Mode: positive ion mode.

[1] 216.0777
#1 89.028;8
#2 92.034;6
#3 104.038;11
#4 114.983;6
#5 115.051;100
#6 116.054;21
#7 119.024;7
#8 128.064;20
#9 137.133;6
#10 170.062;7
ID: Tentative formulas, best first: C11H10N3O2+, score 0.24. Retention 13.9 min.

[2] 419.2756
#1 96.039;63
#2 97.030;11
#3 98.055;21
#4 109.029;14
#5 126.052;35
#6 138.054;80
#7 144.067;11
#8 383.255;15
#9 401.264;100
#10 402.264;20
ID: Mass differences fit H2O to 401.264, 2 H2O to 383.255. Small ions: 97.030 C5H5O2+. Retention 14.4 min.

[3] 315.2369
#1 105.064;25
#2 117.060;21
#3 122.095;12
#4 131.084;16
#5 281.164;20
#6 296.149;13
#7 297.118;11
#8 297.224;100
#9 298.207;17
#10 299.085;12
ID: Mass differences fit H2O to 297.224. Retention 14.1 min.

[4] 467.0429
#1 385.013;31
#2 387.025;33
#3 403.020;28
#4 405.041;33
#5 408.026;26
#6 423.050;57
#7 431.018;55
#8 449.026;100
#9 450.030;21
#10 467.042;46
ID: Mass differences fit 2 H2O to 431.018, CO2 to 423.050. Retention 14.0 min.

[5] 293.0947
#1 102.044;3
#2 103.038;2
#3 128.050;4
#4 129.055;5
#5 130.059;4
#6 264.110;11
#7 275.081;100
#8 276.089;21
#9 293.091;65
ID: C17H13N2O3+; most likely C17H12N2O3 as [M+H]+. No structure assigned. Confidence 0.72. Retention 14.2 min.

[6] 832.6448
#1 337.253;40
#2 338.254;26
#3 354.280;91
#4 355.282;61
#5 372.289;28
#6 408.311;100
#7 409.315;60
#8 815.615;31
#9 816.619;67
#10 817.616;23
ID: Mass differences fit NH3 to 815.615. Best ion formula, uncertain: C48H86N3O8+. Another ion of the same compound would help confirm this. Confidence 0.88. Retention 14.5 min.

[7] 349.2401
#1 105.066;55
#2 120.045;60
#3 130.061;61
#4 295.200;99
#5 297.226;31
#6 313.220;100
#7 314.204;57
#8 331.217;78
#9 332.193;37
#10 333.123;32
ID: Mass differences fit H2O + NH3 to 314.204, 2 H2O to 313.220. Retention 13.5 min.

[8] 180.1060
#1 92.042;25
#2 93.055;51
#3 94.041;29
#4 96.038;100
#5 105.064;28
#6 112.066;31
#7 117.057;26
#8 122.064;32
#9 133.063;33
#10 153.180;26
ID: Unassigned. Retention 13.7 min.

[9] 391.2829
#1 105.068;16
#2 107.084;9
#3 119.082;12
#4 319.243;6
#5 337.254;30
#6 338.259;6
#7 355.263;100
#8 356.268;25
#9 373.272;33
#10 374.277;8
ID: Mass differences fit H2O to 373.272, 2 H2O to 355.263. Peaks explained: 373.272 C24H37O3+, 355.263 C24H35O2+, 337.254 C24H33O+, 319.243 C24H31+. Likely cholic acid, CC(CCC(=O)O)C1CCC2C3C(O)CC4CC(O)CCC4(C)C3CC(O)C12C or a close isomer (C24H40O5, [M+H-H2O]+). Likely class: Steroids and steroid derivatives. Confidence 0.75. Retention 14.6 min.
Ranked candidates: Apocholic acid, CC(CCC(=O)O)C1CCC2=C3CCC4CC(O)CCC4(C)C3CC(O)C21C as [M+H]+: 0.30; cholic acid, CC(CCC(=O)O)C1CCC2C3C(O)CC4CC(O)CCC4(C)C3CC(O)C12C as [M+H-H2O]+: 0.17; 3a,7k-chenodeoxy-cholic-acid, CC(CCC(=O)O)C1CCC2C3C(=O)CC4CC(O)CCC4(C)C3CCC12C as [M+H]+: 0.08; 3beta-Hydroxy-11-oxo-5beta-cholan-24-oic Acid, CC(CCC(=O)O)C1CCC2C3CCC4CC(O)CCC4(C)C3C(=O)CC12C as [M+H]+: 0.06; other: 0.39

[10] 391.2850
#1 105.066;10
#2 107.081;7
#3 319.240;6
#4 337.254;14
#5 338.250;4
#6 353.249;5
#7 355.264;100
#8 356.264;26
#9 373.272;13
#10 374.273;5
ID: Mass differences fit H2O to 373.272, 2 H2O to 355.264, 3 H2O to 337.254. Fragments: 373.272 C24H37O3+, 355.264 C24H35O2+, 337.254 C24H33O+, 319.240 C24H31+. Likely cholic acid, CC(CCC(=O)O)C1CCC2C3C(O)CC4CC(O)CCC4(C)C3CC(O)C12C or a close isomer (C24H40O5, [M+H-H2O]+). Likely class: Steroids and steroid derivatives. Confidence 0.74. Retention 13.6 min.
Ranked candidates: Apocholic acid, CC(CCC(=O)O)C1CCC2=C3CCC4CC(O)CCC4(C)C3CC(O)C21C as [M+H]+: 0.30; cholic acid, CC(CCC(=O)O)C1CCC2C3C(O)CC4CC(O)CCC4(C)C3CC(O)C12C as [M+H-H2O]+: 0.17; 3a,7k-chenodeoxy-cholic-acid, CC(CCC(=O)O)C1CCC2C3C(=O)CC4CC(O)CCC4(C)C3CCC12C as [M+H]+: 0.08; 3beta-Hydroxy-11-oxo-5beta-cholan-24-oic Acid, CC(CCC(=O)O)C1CCC2C3CCC4CC(O)CCC4(C)C3C(=O)CC12C as [M+H]+: 0.06; other: 0.39

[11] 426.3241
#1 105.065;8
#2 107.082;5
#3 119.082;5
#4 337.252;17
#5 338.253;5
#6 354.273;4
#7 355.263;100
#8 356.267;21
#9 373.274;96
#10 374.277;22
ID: Small ions: 105.065 C3H9N2O2+. Retention 14.6 min.

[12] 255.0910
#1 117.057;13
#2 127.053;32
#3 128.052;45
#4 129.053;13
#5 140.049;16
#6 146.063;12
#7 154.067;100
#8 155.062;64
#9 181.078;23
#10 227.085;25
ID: Likely calcium adduct ion: CaC9H17N3O3+. Confidence 0.50. Retention 14.3 min.

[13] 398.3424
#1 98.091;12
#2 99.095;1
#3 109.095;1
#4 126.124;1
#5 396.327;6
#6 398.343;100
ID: Ion formula C27H44NO+; adduct and structure open. A better scan would help confirm this. Retention 14.0 min.

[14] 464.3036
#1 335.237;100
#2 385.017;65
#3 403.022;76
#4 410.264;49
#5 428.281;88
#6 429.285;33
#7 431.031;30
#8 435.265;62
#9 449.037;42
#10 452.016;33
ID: Mass differences fit 2 H2O to 428.281. Main product ions: 428.281 C26H38NO4+, 335.237 C24H31O+. Best ion formula, uncertain: C26H42NO6+. Retention 14.2 min.

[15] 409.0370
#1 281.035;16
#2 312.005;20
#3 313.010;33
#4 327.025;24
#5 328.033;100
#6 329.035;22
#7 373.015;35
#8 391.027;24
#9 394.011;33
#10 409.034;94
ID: Mass differences fit H2O to 391.027, 2 H2O to 373.015. Tentative formulas, best first: C16H13N2O9S+, score 0.21. Retention 14.1 min.

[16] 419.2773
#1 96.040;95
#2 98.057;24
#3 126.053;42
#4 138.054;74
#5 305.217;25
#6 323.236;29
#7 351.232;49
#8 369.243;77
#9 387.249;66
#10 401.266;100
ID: Mass differences fit H2O to 401.266, CH4O to 387.249. Best ion formula, uncertain: C27H40KO+. Another ion of the same compound would help confirm this. Much of the strong signal is not assigned to this ion. Retention 14.0 min.

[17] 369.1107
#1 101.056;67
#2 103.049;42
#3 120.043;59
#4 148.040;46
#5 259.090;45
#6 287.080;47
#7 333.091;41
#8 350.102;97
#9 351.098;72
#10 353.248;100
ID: Mass differences fit H2O to 351.098. Small ions: 103.049 C3H7N2O2+. Retention 14.6 min.

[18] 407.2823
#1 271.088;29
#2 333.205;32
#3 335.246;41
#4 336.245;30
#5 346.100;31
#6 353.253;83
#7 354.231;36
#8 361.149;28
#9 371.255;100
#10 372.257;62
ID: Best ion formula, uncertain: C24H39O5+. Much of the strong signal is not assigned to this ion. Retention 13.9 min.

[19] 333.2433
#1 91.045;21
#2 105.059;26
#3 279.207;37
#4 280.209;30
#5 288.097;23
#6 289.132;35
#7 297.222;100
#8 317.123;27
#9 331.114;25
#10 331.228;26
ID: Mass differences fit 2 H2O to 297.222. Best ion formula, uncertain: C21H33O3+. Much of the strong signal is not assigned to this ion. Retention 14.1 min.

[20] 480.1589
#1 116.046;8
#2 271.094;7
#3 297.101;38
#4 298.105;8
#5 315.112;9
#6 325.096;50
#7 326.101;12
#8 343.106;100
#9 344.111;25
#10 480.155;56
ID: Tentative formulas, best first: C21H26N3O10+, score 0.10. Retention 13.7 min.

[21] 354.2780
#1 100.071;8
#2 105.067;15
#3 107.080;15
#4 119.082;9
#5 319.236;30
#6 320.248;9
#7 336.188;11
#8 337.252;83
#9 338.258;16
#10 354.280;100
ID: Mass differences fit NH3 to 337.252. Best ion formula, uncertain: C24H36NO+. Another ion of the same compound would help confirm this. Retention 14.4 min.

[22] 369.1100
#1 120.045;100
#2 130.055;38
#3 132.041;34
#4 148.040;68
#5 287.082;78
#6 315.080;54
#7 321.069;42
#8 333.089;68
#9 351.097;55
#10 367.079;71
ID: Mass differences fit H2O to 351.097, 2 H2O to 333.089, 3 H2O to 315.080. C19H17N2O6+; most likely C19H16N2O6 as [M+H]+. No structure assigned. Confidence 0.84. Retention 13.5 min.

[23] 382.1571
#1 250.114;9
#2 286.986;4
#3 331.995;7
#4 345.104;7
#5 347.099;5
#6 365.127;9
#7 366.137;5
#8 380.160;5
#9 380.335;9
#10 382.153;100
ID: Mass differences fit C5H8O4 to 250.114. Ion formula C16H24N5O4S+; adduct and structure open. A better scan would help confirm this. Retention 13.8 min.

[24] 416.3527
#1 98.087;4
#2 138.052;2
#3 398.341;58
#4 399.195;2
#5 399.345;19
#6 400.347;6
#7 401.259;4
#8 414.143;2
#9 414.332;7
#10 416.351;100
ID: Mass differences fit H2O to 398.341. Best ion formula, uncertain: C27H46NO2+. Confidence 0.71. Retention 14.1 min.

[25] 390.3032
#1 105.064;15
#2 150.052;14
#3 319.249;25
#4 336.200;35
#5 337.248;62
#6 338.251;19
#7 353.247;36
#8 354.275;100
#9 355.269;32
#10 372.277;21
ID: Best ion formula, uncertain: C24H40NO3+. Much of the strong signal is not assigned to this ion. Retention 14.5 min.

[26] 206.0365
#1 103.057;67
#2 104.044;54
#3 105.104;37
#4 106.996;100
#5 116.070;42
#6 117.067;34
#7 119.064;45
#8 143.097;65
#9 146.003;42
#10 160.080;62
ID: Unknown. Retention 14.2 min.

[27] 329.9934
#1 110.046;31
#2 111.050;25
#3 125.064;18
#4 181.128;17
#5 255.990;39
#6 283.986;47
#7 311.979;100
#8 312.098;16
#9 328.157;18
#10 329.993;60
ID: Mass differences fit CH2O2 to 283.986, C2H2O3 to 255.990. Tentative formulas, best first: C5H14KN3O7PS+, score 0.09. Retention 13.7 min.

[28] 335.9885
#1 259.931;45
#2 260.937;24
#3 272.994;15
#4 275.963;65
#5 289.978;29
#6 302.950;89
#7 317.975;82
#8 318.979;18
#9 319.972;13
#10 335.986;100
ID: Likely inorganic or metal-containing ion. Confidence 0.80. Retention 13.6 min.

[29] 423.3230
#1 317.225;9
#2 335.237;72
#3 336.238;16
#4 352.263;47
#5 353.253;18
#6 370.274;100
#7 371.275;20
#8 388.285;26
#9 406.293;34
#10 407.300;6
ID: Mass differences fit NH3 to 406.293, H2O + NH3 to 388.285. Best ion formula, uncertain: C24H43N2O4+. Likely class: Steroids and steroid derivatives. Confidence 0.84. Retention 14.3 min.

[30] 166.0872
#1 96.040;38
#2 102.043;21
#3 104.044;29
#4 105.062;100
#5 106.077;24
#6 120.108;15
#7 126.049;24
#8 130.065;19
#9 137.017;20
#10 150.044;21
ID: Mass differences fit 2 H2O to 130.065. C9H12NO2+; most likely C9H11NO2 as [M+H]+. No structure assigned. Much of the strong signal is not assigned to this ion. Retention 13.4 min.

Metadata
Listed for the study as a whole: Salinispora, Pseudomonas stutzeri, Pseudomonas plecoglossicida, Bacillus velezensis
Acquired on: micrOTOF-Q II
Preparation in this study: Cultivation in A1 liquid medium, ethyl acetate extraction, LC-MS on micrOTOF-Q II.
Run details: extract: ethyl acetate; medium: A1 liquid medium; material: culture extract
Project: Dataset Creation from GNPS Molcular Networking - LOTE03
Tags: Marine, Bacteria
